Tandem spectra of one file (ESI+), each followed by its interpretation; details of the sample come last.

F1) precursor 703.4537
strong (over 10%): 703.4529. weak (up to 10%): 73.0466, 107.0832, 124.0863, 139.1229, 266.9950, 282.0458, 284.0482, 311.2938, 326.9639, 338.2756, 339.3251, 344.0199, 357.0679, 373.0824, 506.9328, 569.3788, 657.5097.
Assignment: Best ion formula, uncertain: C42H64NaO7+. This scan alone may not settle the call. Retention 10.5 min.

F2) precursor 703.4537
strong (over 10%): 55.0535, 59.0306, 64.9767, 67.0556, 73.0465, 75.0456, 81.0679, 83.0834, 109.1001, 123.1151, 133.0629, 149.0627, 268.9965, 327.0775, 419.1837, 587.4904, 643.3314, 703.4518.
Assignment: Best ion formula, uncertain: C42H64NaO7+. This scan alone may not settle the call. Much of the strong signal is not assigned to this ion. Retention 10.5 min.

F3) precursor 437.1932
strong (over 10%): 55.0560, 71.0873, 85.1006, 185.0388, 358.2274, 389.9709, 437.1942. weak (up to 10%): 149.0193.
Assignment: Best ion formula, uncertain: C24H30NaO6+. This scan alone may not settle the call. Retention 10.6 min.

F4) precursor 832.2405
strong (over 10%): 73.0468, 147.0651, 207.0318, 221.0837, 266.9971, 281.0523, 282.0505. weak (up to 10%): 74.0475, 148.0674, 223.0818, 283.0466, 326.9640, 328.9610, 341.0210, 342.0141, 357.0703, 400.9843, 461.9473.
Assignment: Reads as siloxane background ion. Retention 10.6 min.

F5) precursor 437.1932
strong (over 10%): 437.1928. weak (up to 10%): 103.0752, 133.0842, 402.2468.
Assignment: Best ion formula, uncertain: C24H30NaO6+. This scan alone may not settle the call. Retention 10.6 min.

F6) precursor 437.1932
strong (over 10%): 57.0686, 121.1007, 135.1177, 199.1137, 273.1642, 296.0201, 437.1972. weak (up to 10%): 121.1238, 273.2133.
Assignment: Best ion formula, uncertain: C24H30NaO6+. This scan alone may not settle the call. Retention 10.6 min.

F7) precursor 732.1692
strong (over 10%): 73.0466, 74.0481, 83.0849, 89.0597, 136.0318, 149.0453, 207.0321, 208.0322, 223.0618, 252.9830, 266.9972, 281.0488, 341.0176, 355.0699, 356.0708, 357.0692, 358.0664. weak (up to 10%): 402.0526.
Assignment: Low-mass fragments fit 89.0597 C4H9O2+, 83.0849 C6H11+. No confident formula. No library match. Retention 10.7 min.

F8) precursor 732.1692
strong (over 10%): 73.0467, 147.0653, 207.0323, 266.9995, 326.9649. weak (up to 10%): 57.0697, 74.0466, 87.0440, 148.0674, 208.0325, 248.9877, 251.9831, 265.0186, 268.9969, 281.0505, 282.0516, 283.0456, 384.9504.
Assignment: Reads as siloxane background ion. This scan alone may not settle the call. Retention 10.7 min.

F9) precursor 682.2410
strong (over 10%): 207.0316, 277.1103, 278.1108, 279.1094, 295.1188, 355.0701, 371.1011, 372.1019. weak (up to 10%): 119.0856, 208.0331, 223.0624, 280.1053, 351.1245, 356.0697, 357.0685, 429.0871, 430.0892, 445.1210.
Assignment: Reads as siloxane background ion. This scan alone may not settle the call. Retention 10.7 min.

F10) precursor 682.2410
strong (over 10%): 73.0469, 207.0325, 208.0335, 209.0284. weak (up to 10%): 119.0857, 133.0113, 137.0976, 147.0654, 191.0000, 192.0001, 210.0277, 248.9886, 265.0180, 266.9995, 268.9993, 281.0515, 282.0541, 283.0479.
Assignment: Reads as siloxane background ion. Retention 10.7 min.

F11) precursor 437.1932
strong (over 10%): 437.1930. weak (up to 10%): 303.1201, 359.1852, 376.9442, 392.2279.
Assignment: Best ion formula, uncertain: C24H30NaO6+. Retention 10.7 min.
Possible structures for C24H30O6 [M+Na]+ (probability): 0.05 CCc1ccc(C2OC3COC(c4ccc(CC)cc4)OC3C(C(O)CO)O2)cc1; 0.04 Dimethyldibenzylidene sorbitol, Cc1ccc(C2OC3COC(c4ccc(C)c(C)c4)OC3C(C(O)CO)O2)cc1C; 0.04 Eplerenone, COC(=O)C1CC2=CC(=O)CCC2(C)C23OC2CC2(C)C(CCC24CCC(=O)O4)C13; 0.87 other
Fragment ions: m/z 303.1201 C15H20NaO5+; m/z 359.1852 C21H27O5+ (loss of C3H3NaO); m/z 437.1930 precursor

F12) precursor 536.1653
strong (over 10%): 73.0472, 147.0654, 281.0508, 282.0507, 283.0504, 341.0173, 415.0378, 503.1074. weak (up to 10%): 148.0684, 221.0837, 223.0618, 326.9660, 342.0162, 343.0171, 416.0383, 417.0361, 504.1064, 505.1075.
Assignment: Reads as siloxane background ion. Retention 10.7 min.

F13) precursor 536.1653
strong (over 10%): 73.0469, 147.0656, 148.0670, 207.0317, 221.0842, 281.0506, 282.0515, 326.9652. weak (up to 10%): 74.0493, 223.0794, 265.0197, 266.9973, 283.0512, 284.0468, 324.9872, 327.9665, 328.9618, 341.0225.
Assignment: Reads as siloxane background ion. Retention 10.7 min.

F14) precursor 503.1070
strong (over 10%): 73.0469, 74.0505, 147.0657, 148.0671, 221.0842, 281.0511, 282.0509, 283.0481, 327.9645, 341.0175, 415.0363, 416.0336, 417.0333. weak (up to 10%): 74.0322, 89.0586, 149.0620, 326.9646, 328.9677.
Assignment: Reads as siloxane background ion. Retention 10.7 min.

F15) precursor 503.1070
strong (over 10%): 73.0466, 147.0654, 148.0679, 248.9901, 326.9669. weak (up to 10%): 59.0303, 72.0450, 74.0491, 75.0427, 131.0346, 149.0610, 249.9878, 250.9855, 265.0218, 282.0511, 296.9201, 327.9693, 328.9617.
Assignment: Reads as siloxane background ion. Retention 10.7 min.

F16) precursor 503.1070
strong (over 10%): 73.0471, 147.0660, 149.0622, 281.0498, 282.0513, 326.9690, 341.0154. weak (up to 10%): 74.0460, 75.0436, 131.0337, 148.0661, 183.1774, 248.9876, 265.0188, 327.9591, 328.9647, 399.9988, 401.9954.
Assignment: Reads as siloxane background ion. Retention 10.8 min.

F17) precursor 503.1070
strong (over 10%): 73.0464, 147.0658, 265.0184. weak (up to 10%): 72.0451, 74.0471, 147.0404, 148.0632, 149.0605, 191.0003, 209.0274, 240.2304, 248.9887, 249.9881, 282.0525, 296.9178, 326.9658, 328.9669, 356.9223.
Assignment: Reads as siloxane background ion. Retention 10.8 min.

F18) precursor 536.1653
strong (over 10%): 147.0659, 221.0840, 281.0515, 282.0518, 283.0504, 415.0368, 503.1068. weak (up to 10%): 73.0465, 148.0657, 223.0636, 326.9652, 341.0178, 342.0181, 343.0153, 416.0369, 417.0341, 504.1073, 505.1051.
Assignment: Reads as siloxane background ion. Retention 10.8 min.

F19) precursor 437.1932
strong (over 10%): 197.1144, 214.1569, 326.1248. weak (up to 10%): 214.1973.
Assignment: Best ion formula, uncertain: C24H30NaO6+. This scan alone may not settle the call. Retention 10.8 min.
Fragment ions: m/z 197.1144 C9H18NaO3+

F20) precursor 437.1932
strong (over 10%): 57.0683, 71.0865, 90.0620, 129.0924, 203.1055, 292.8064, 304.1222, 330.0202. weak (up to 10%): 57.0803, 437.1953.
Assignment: Best ion formula, uncertain: C24H30NaO6+. This scan alone may not settle the call. Retention 10.8 min.

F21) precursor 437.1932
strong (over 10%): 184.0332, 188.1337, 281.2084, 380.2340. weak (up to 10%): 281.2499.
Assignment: Best ion formula, uncertain: C24H30NaO6+. This scan alone may not settle the call. Much of the strong signal is not assigned to this ion. Retention 10.8 min.

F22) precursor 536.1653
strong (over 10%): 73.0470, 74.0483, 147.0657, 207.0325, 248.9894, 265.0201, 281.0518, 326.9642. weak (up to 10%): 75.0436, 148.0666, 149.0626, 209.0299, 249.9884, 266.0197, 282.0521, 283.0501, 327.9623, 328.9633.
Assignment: Reads as siloxane background ion. Retention 10.8 min.

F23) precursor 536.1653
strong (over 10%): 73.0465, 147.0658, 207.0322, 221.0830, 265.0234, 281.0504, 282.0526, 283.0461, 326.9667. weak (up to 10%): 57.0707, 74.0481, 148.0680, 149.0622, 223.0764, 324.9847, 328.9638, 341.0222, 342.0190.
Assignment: Reads as siloxane background ion. Retention 10.8 min.

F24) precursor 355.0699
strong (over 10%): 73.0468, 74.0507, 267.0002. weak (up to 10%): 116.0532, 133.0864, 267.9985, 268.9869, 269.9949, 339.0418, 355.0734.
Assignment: Reads as siloxane background ion. Retention 10.8 min.

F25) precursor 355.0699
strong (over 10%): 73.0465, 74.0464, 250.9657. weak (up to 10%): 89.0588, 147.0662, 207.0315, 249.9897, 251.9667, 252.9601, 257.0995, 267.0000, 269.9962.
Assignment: Reads as siloxane background ion. Retention 10.8 min.

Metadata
MS platform: 6545 Q-TOF LC/MS
Study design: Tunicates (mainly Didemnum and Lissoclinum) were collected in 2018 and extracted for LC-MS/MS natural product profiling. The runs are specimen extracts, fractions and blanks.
Run type: blank
Method: Agilent 6545 Q-TOF LC/MS
Title: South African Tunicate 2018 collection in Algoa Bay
